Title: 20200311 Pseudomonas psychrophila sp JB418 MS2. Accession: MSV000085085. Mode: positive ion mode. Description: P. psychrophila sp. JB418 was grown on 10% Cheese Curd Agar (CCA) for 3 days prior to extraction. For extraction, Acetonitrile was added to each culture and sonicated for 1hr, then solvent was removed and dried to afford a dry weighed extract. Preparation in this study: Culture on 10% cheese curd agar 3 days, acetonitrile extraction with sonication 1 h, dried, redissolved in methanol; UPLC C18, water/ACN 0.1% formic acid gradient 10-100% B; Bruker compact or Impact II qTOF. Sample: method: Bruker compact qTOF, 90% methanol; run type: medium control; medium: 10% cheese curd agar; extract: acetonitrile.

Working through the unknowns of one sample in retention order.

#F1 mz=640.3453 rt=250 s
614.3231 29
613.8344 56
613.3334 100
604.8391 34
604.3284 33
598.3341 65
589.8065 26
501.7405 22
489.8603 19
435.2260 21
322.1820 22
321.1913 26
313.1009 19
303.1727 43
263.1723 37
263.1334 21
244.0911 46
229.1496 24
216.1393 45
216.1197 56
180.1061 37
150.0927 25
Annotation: Precursor loses HCN to 613.3334, C2H2O to 598.3341.

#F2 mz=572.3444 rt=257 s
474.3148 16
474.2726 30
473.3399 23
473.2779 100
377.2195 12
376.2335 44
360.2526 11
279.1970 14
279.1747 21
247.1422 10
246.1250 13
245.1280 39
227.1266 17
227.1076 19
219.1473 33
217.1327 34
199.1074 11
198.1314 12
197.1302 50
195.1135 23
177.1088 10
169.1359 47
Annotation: Best ion formula, uncertain: C30H46N5O6+.
Candidates for C30H45N5O6 [M+H]+, with the chance of each: CC(C)CC(NC(=O)C(Cc1ccccc1)NC(=O)C1CCCN1C(=O)C1CCCN1C(=O)C(N)C(C)C)C(=O)O 0.10 | something else 0.90
Fragment ions: m/z 195.1135 C10H15N2O2+ | m/z 199.1074 C9H15N2O3+ | m/z 217.1327 C13H17N2O+ | m/z 227.1076 C15H15O2+ | m/z 227.1266 C12H19O4+ | m/z 245.1280 C14H17N2O2+ | m/z 279.1747 C20H23O+ | m/z 279.1970 C17H27O3+ | m/z 360.2526 C22H34NO3+ | m/z 376.2335 C19H30N5O3+ (loss of C11H16O3) | m/z 473.3399 C28H45N2O4+ (loss of C2HN3O2)

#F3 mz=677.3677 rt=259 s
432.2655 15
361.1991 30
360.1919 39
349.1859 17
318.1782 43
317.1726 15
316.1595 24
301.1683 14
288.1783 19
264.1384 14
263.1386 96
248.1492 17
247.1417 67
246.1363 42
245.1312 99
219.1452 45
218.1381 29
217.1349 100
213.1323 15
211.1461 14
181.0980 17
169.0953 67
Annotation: Likely CC(NC(=O)C(NC(=O)C(N)Cc1ccccc1)C(C)C)C(=O)N1CCCC1C(=O)NC(Cc1ccccc1)C(=O)N1CCCC1C(=O)O or a close isomer (C36H48N6O7, [M+H]+).
Candidates for C36H48N6O7 [M+H]+, with the chance of each: CC(NC(=O)C(NC(=O)C(N)Cc1ccccc1)C(C)C)C(=O)N1CCCC1C(=O)NC(Cc1ccccc1)C(=O)N1CCCC1C(=O)O 0.71 | something else 0.29
Fragment ions: m/z 169.0953 C6H11N5O+• | m/z 181.0980 C9H13N2O2+ | m/z 217.1349 C13H17N2O+ | m/z 219.1452 C8H19N4O3+ | m/z 245.1312 C19H17+ | m/z 263.1386 C14H19N2O3+ | m/z 264.1384 C18H18NO+ | m/z 301.1683 C21H21N2+ | m/z 316.1595 C12H22N5O5+ | m/z 349.1859 C17H25N4O4+ | m/z 360.1919 C19H26N3O4+

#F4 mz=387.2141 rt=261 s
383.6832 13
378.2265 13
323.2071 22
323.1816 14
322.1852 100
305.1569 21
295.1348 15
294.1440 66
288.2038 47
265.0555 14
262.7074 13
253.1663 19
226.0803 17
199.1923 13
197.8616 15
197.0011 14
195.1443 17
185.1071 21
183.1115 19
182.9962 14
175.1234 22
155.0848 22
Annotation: By mass alone: 155.0848 C12H11+. Tentative formulas, best first: C18H31N2O7+ 0.18.

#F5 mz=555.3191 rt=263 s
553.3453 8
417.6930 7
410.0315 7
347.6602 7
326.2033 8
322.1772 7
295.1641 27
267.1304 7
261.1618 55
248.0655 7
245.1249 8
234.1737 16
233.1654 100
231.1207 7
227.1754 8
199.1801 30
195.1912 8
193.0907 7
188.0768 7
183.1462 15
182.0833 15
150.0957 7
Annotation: Best ion formula, uncertain: C30H43N4O6+.
Fragment ions: m/z 182.0833 C12H10N2+• | m/z 199.1801 C11H23N2O+ | m/z 227.1754 C12H23N2O2+ | m/z 233.1654 C14H21N2O+ | m/z 234.1737 C14H22N2O+• | m/z 245.1249 C9H17N4O4+ | m/z 248.0655 C11H10N3O4+ | m/z 261.1618 C20H21+ | m/z 267.1304 C8H19N4O6+ | m/z 295.1641 C15H23N2O4+

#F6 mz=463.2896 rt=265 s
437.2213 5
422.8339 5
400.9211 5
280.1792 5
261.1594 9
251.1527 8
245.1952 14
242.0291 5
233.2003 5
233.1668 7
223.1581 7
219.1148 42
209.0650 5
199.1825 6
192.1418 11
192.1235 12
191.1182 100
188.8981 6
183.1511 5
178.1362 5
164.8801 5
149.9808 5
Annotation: C24H39N4O5+; most likely C24H38N4O5 as [M+H]+. No structure assigned. This scan alone may not settle the call.
Fragment ions: m/z 191.1182 C11H15N2O+ | m/z 233.2003 C15H25N2+ | m/z 251.1527 C17H19N2+ | m/z 261.1594 C15H21N2O2+

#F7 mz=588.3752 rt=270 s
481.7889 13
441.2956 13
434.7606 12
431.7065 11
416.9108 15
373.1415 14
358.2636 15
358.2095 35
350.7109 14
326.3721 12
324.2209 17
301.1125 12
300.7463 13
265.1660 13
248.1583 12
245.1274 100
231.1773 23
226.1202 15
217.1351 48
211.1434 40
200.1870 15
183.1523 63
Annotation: Best ion formula, uncertain: C31H50N5O6+.

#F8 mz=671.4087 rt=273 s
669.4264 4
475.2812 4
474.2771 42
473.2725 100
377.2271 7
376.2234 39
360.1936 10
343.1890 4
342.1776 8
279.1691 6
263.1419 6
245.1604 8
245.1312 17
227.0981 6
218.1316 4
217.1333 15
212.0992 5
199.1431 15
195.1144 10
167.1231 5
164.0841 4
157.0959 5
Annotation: Tentatively CC(C)CC(NC(=O)C(Cc1ccccc1)NC(=O)C1CCCN1C(=O)C1CCCN1C(=O)C(NC(=O)C(N)C(C)C)C(C)C)C(=O)O or a related isomer (C35H54N6O7, [M+H]+).
Candidates for C35H54N6O7 [M+H]+, with the chance of each: CC(C)CC(NC(=O)C(Cc1ccccc1)NC(=O)C1CCCN1C(=O)C1CCCN1C(=O)C(NC(=O)C(N)C(C)C)C(C)C)C(=O)O 0.55 | CCC(C)C(NC(=O)C(Cc1ccccc1)NC(=O)C1CCCN1C(=O)C1CCCN1C(=O)C(NC(=O)C(N)C(C)C)C(C)C)C(=O)O (in silico) 0.05 | something else 0.40
Fragment ions: m/z 199.1431 C10H19N2O2+ | m/z 217.1333 C13H17N2O+ | m/z 227.0981 C5H15N4O6+ | m/z 245.1312 C19H17+ | m/z 245.1604 C10H21N4O3+ | m/z 263.1419 C19H19O+ | m/z 279.1691 C15H23N2O3+ | m/z 342.1776 C14H24N5O5+ | m/z 376.2234 C20H30N3O4+

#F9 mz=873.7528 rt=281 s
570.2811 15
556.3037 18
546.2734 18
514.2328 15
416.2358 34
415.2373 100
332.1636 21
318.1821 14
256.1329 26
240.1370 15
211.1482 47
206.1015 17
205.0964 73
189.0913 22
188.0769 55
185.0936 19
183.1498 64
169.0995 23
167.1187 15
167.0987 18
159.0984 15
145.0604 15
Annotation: By mass alone: 167.1187 C9H15N2O+, 145.0604 C5H9N2O3+.

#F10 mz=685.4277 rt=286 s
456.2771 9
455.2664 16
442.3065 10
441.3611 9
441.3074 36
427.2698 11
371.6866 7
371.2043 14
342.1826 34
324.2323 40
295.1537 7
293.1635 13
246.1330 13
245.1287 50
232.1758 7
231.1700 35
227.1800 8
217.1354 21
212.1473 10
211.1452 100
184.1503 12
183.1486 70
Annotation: Tentatively CCC(C)C(NC(=O)C(NC(=O)C1CCCN1C(=O)C(Cc1ccccc1)NC(=O)C1CCCN1)C(C)CC)C(=O)NC(C(=O)O)C(C)C or a related isomer (C36H56N6O7, [M+H]+). Likely class: Polypeptides.
Candidates for C36H56N6O7 [M+H]+, with the chance of each: CCC(C)C(NC(=O)C(NC(=O)C1CCCN1C(=O)C(Cc1ccccc1)NC(=O)C1CCCN1)C(C)CC)C(=O)NC(C(=O)O)C(C)C 0.15 | something else 0.85
Fragment ions: m/z 183.1486 C10H19N2O+ | m/z 211.1452 C11H19N2O2+ | m/z 227.1800 C17H23+ | m/z 231.1700 C11H23N2O3+ | m/z 245.1287 C14H17N2O2+ | m/z 293.1635 C19H21N2O+ | m/z 324.2323 C22H30NO+ | m/z 441.3074 C22H41N4O5+ | m/z 441.3611 C27H45N4O+ | m/z 442.3065 C26H40N3O3+ | m/z 455.2664 C25H35N4O4+ | m/z 456.2771 C27H38NO5+

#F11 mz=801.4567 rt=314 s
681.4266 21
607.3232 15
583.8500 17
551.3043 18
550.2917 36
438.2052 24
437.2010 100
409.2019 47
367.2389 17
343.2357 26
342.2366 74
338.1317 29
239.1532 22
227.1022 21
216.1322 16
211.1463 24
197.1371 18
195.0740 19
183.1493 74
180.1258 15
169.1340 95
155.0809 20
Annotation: By mass alone: 169.1340 C9H17N2O+.

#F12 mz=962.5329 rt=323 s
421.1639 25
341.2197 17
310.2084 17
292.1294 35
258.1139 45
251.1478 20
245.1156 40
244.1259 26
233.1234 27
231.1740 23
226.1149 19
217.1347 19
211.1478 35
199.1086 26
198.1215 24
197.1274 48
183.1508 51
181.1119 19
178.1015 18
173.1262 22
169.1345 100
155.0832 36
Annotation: By mass alone: 169.1345 C9H17N2O+.

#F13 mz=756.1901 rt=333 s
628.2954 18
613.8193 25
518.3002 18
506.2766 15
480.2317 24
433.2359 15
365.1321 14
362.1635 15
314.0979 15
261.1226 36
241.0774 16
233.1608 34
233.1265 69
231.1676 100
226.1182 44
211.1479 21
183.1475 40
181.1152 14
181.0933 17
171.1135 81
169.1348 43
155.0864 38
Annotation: By mass alone: 155.0864 C12H11+.

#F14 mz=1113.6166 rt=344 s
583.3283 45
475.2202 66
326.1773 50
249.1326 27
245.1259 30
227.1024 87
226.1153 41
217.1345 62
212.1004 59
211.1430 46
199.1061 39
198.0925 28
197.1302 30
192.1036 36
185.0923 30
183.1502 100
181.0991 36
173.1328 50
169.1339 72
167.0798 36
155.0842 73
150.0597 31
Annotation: By mass alone: 173.1328 C13H17+, 169.1339 C9H17N2O+.

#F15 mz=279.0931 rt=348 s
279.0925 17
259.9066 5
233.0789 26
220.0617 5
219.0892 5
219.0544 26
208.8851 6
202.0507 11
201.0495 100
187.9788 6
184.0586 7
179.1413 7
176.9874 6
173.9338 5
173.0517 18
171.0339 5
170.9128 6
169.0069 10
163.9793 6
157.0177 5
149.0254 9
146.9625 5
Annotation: Best ion formula, uncertain: C18H16OP+. Some main peaks are unassigned, so the spectrum may be mixed.
